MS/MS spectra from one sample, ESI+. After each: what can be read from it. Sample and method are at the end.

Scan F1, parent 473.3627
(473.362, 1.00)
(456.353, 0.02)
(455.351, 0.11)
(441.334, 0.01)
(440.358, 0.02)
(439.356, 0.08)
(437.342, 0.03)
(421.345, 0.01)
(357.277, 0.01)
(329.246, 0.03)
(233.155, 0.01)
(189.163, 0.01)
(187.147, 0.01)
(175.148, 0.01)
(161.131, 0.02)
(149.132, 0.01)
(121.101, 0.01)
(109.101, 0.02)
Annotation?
C30H49O4+; most likely C30H48O4 as [M+H]+. No structure assigned. Class: Prenol lipids. Estimated probability 0.80. RT = 427 s.
Peak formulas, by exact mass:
473.362 precursor
455.351 C30H47O3+ loss of H2O
441.334 C29H45O3+ loss of CH4O
437.342 C30H45O2+ loss of 2 H2O
357.277 C24H37O2+
329.246 C22H33O2+
233.155 C15H21O2+
189.163 C14H21+
187.147 C14H19+
109.101 C8H13+

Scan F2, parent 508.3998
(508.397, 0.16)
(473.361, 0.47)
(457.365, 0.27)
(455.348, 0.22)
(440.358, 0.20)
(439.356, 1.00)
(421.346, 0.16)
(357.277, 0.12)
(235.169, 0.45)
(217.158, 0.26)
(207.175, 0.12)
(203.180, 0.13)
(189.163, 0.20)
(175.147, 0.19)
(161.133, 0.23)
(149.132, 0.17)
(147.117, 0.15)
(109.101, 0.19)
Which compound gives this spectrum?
C30H54NO5+; most likely C30H50O5 as [M+NH4]+. No structure assigned. Estimated probability 0.96. RT = 428 s.
Peak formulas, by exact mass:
508.397 precursor
473.361 C30H49O4+ loss of H2O + NH3
455.348 C30H47O3+ loss of 2 H2O + NH3
235.169 C15H23O2+
217.158 C15H21O+
207.175 C14H23O+
203.180 C15H23+
189.163 C14H21+
109.101 C8H13+

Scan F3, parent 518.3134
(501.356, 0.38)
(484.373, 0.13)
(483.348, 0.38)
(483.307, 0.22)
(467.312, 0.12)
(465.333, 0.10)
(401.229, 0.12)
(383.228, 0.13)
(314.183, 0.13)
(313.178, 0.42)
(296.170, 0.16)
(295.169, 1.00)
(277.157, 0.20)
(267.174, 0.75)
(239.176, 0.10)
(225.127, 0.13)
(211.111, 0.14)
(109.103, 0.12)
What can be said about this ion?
Small ions: 109.103 C8H13+. No confident formula. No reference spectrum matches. RT = 433 s

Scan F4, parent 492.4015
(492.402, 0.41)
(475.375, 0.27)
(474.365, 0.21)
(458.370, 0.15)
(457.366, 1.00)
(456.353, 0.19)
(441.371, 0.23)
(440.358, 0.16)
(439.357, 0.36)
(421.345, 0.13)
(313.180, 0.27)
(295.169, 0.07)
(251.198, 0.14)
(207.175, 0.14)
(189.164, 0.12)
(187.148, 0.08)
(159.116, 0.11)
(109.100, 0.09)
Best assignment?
C30H54NO4+; most likely C30H50O4 as [M+NH4]+. No structure assigned. Estimated probability 0.82. RT = 434 s.
Peak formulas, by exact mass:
492.402 precursor
475.375 C30H51O4+ loss of NH3
457.366 C30H49O3+ loss of H2O + NH3
439.357 C30H47O2+ loss of 2 H2O + NH3
421.345 C30H45O+ loss of H9NO3
251.198 C16H27O2+
207.175 C14H23O+
189.164 C14H21+
187.148 C14H19+
109.100 C8H13+

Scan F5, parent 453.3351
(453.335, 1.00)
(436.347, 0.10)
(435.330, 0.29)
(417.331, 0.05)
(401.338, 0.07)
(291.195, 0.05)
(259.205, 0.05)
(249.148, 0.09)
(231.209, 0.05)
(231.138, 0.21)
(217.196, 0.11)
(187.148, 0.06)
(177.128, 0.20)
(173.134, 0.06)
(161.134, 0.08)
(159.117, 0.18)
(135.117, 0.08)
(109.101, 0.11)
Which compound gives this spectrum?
Composition C30H45O3+; not identified further. A better scan would help confirm this. Estimated probability 0.94. RT = 434 s.
Peak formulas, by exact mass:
453.335 precursor
435.330 C30H43O2+ loss of H2O
291.195 C18H27O3+
259.205 C18H27O+
249.148 C15H21O3+
231.209 C17H27+
231.138 C15H19O2+
217.196 C16H25+
187.148 C14H19+
177.128 C12H17O+
173.134 C13H17+
109.101 C8H13+

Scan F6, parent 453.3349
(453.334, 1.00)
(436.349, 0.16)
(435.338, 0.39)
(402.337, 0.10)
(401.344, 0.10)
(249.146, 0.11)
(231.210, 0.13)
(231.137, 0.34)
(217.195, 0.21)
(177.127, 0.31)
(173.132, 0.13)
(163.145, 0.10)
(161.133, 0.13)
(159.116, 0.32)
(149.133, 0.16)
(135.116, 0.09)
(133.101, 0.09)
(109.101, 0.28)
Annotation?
Composition C30H45O3+; not identified further. Estimated probability 0.97. RT = 439 s.
Peak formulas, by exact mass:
453.334 precursor
249.146 C15H21O3+
231.210 C17H27+
231.137 C15H19O2+
217.195 C16H25+
177.127 C12H17O+
173.132 C13H17+
109.101 C8H13+

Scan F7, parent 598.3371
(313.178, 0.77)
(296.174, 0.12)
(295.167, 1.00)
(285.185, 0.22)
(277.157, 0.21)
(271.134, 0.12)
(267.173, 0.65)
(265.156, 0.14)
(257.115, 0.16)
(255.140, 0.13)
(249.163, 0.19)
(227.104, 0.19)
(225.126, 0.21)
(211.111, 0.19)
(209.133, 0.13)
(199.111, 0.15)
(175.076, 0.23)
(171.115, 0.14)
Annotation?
Ranked ion formulas (unconfirmed): C34H48NO8+ 0.16; C27H53NO11P+ 0.13. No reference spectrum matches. RT = 439 s

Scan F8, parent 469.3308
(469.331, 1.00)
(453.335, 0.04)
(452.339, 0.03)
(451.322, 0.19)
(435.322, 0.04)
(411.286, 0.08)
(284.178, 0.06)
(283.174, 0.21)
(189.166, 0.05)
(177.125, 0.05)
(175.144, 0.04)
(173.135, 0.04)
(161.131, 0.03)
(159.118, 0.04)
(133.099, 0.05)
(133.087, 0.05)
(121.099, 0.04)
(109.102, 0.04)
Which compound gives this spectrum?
Ion formula probably C30H45O4+. Estimated probability 0.80. RT = 440 s.
Peak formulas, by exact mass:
469.331 precursor
451.322 C30H43O3+ loss of H2O
411.286 C27H39O3+ loss of C3H6O
177.125 C12H17O+
109.102 C8H13+

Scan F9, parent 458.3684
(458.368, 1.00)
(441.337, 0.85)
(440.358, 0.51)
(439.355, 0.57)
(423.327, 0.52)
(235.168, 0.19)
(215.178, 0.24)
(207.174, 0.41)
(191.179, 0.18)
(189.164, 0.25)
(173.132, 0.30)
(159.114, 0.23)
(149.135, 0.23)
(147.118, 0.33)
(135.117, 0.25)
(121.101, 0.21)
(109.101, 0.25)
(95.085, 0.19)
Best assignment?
Ion formula probably C30H49O3+. What was isolated is the M+1 isotope of that ion. Estimated probability 0.87. RT = 440 s

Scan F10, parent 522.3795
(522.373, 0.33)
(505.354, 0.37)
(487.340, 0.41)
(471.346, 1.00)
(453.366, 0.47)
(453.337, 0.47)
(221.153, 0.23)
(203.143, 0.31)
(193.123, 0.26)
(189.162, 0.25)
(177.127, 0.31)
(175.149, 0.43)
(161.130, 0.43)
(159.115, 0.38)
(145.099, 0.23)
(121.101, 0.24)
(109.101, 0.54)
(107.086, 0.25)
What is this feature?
C30H52NO6+; most likely C30H48O6 as [M+NH4]+. No structure assigned. Estimated probability 0.95. RT = 441 s.
Peak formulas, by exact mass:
522.373 precursor
505.354 C30H49O6+ loss of NH3
487.340 C30H47O5+ loss of H2O + NH3
221.153 C14H21O2+
203.143 C14H19O+
193.123 C12H17O2+
189.162 C14H21+
177.127 C12H17O+
145.099 C11H13+
109.101 C8H13+
107.086 C8H11+

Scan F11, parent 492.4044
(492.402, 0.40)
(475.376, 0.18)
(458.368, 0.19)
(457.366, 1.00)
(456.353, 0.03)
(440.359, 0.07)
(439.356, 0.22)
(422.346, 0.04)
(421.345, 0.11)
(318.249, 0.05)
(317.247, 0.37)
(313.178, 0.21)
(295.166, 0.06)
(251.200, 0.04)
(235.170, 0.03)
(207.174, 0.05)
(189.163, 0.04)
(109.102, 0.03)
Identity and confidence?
C30H54NO4+; most likely C30H50O4 as [M+NH4]+. No structure assigned. Estimated probability 0.83. RT = 443 s.
Peak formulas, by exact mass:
492.402 precursor
475.376 C30H51O4+ loss of NH3
457.366 C30H49O3+ loss of H2O + NH3
439.356 C30H47O2+ loss of 2 H2O + NH3
421.345 C30H45O+ loss of H9NO3
317.247 C21H33O2+
207.174 C14H23O+
189.163 C14H21+

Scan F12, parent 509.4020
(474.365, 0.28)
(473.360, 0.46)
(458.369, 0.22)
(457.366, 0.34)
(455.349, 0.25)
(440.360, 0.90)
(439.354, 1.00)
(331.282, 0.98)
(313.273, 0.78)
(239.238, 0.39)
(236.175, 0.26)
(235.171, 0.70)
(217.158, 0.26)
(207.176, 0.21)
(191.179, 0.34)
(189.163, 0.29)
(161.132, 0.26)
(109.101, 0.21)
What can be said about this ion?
Losses from the precursor: H2O + NH3 to 474.365. No confident formula. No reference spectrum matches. RT = 444 s

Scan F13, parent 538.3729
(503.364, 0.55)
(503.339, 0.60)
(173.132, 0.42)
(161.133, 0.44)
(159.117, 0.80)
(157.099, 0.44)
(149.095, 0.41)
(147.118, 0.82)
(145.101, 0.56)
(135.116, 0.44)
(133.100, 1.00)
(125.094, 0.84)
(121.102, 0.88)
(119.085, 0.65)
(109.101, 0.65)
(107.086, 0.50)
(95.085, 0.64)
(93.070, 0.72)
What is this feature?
Ion formula probably C30H52NO7+. A better scan would help confirm this. Estimated probability 0.71. RT = 444 s.
Peak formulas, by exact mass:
503.339 C30H47O6+ loss of H2O + NH3
173.132 C13H17+
157.099 C12H13+
149.095 C10H13O+
145.101 C11H13+
125.094 C8H13O+
119.085 C9H11+
109.101 C8H13+
107.086 C8H11+
95.085 C7H11+
93.070 C7H9+

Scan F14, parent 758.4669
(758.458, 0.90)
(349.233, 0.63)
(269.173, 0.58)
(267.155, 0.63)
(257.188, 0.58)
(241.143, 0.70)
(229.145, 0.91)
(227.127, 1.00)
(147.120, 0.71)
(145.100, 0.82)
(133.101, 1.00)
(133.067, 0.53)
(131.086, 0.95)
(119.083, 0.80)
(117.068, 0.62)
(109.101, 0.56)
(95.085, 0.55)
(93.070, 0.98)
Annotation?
Ion formula probably C39H68NO13+. A better scan would help confirm this. Estimated probability 0.78. RT = 445 s.
Peak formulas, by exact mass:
349.233 C21H33O4+
269.173 C15H25O4+
267.155 C15H23O4+
257.188 C18H25O+
241.143 C13H21O4+
229.145 C12H21O4+
227.127 C12H19O4+
145.100 C11H13+
131.086 C10H11+
117.068 C9H9+
109.101 C8H13+
95.085 C7H11+
93.070 C7H9+

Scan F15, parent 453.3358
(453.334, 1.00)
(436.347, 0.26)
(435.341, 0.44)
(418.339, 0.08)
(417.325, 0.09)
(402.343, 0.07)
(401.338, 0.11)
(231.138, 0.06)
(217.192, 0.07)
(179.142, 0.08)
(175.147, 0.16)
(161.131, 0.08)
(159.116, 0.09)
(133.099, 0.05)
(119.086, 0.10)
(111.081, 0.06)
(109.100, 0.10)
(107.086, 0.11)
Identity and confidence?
Ion formula probably C30H45O3+. Estimated probability 0.59. RT = 448 s.
Peak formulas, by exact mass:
453.334 precursor
231.138 C15H19O2+
217.192 C16H25+
179.142 C12H19O+
119.086 C9H11+
111.081 C7H11O+
109.100 C8H13+
107.086 C8H11+

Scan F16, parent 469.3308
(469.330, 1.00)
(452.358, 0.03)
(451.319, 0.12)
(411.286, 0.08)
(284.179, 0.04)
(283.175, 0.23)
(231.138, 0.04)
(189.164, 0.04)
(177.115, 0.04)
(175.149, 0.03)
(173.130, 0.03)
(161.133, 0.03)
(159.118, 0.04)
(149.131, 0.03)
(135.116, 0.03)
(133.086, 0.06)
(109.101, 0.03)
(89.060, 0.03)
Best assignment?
Ion formula probably C30H45O4+. Estimated probability 0.80. RT = 449 s.
Peak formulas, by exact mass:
469.330 precursor
451.319 C30H43O3+ loss of H2O
411.286 C27H39O3+ loss of C3H6O
231.138 C15H19O2+
189.164 C14H21+
109.101 C8H13+

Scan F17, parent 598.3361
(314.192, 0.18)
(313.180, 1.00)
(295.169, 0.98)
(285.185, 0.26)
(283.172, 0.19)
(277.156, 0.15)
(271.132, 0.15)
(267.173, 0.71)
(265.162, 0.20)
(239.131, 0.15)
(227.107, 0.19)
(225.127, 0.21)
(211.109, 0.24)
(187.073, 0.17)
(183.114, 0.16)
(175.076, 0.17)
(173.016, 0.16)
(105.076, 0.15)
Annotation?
Ranked ion formulas (unconfirmed): C27H53NO11P+ 0.19; C34H48NO8+ 0.18. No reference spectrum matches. RT = 454 s

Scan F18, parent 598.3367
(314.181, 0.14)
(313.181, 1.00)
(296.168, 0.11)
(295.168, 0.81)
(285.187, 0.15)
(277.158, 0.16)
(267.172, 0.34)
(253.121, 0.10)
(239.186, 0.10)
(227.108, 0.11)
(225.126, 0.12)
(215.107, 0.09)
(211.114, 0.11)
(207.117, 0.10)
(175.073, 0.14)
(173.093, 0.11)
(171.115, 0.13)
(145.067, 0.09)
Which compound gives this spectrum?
Ion formula probably C34H48NO8+. Estimated probability 0.68. RT = 454 s.
Peak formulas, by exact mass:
314.181 C12H28NO8+
313.181 C20H25O3+
296.168 C12H26NO7+
295.168 C20H23O2+
285.187 C19H25O2+
277.158 C20H21O+
267.172 C19H23O+
253.121 C17H17O2+
227.108 C15H15O2+
225.126 C16H17O+
215.107 C14H15O2+
207.117 C16H15+
175.073 C11H11O2+
171.115 C13H15+

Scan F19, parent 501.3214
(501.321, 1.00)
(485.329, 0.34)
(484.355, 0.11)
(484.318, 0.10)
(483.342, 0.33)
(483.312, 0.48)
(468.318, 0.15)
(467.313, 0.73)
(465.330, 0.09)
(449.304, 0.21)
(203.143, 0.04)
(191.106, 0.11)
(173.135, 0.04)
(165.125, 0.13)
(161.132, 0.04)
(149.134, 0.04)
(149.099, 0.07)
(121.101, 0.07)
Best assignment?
Ion formula probably C30H45O6+. RT = 456 s

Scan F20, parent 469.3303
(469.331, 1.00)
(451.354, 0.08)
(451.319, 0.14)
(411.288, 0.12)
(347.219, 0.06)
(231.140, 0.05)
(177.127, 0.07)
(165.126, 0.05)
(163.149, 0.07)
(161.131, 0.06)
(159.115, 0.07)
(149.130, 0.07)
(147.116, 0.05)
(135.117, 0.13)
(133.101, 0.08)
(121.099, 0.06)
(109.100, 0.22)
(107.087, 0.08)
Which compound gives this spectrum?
Ion formula probably C28H46NaO4+. This ion alone may not settle the call. Estimated probability 0.88. RT = 459 s.
Peak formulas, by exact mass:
469.331 precursor
451.319 C28H44NaO3+ loss of H2O
231.140 C15H19O2+
107.087 C8H11+

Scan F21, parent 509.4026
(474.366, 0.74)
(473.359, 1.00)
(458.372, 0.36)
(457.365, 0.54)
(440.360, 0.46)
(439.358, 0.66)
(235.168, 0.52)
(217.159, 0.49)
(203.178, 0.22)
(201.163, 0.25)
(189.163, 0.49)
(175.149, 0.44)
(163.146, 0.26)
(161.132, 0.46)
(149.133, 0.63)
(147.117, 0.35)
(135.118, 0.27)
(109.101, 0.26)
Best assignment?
Losses from the precursor: H2O + NH3 to 474.366. No confident formula. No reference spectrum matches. RT = 459 s

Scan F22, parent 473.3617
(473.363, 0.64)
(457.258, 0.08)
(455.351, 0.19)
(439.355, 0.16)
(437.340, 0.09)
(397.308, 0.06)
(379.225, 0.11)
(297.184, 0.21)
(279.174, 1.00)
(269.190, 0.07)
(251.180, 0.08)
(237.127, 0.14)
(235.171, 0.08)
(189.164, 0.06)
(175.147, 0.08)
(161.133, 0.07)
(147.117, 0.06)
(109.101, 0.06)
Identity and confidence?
Ion formula probably C30H49O4+. Much of the strong signal is not assigned to this ion. RT = 461 s

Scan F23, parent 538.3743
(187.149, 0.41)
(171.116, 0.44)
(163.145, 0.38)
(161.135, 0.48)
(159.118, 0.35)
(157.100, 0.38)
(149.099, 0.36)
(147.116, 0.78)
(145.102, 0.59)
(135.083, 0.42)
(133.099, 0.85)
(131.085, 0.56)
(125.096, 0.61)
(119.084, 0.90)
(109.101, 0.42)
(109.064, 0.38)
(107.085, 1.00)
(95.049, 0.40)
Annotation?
Ion formula probably C30H52NO7+. Estimated probability 0.57. RT = 462 s.
Peak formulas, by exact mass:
187.149 C14H19+
171.116 C13H15+
157.100 C12H13+
145.102 C11H13+
131.085 C10H11+
125.096 C8H13O+
119.084 C9H11+
109.101 C8H13+
109.064 C7H9O+
107.085 C8H11+
95.049 C6H7O+

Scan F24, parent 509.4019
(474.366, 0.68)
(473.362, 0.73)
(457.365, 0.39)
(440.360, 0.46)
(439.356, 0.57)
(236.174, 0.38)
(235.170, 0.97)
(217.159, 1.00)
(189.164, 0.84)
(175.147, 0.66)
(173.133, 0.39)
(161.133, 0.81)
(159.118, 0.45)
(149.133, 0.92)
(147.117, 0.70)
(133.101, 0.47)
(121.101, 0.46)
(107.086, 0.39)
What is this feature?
Losses from the precursor: H2O + NH3 to 474.366. Small ions: 107.086 C8H11+. No confident formula. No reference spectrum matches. RT = 465 s

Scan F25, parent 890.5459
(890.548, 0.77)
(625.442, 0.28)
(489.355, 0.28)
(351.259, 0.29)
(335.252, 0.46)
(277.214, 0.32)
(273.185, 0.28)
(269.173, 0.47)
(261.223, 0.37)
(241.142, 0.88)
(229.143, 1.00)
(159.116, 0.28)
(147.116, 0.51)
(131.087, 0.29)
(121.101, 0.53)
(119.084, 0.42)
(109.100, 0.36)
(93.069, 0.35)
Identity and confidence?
No confident formula. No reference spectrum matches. RT = 466 s

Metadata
Source given for the study: eudicotyledons
Acquired on: Maxis II q-TOF
Preparation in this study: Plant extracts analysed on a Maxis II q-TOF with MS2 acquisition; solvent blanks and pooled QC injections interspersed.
Study: Various plant parts
Accession: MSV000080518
